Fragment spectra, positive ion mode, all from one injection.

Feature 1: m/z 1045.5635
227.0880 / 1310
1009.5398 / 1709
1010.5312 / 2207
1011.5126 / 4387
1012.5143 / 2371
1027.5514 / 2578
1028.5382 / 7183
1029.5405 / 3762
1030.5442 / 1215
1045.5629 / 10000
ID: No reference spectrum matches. No confident formula. Neutral losses: H2O to 1027.5514, 2 H2O to 1009.5398. Observed at 253 s.

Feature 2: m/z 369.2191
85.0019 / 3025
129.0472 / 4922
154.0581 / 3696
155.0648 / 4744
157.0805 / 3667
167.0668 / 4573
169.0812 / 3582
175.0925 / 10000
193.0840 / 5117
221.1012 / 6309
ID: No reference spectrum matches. No confident formula. Observed at 257 s.

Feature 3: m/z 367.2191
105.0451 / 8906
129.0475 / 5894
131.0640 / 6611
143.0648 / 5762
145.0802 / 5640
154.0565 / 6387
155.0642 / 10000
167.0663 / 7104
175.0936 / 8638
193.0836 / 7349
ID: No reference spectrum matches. No confident formula. Low-mass fragments fit 105.0451 C6H5N2+. Observed at 258 s.

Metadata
Study organism: Skin microbe isolates
Instrument: impact HD
Run details: extract: SPE HLB, 100% MeOH elution; medium: TSB; setting: human skin isolate; material: culture extract of skin isolate
Title: Human Skin Microbiome Isolates
Repository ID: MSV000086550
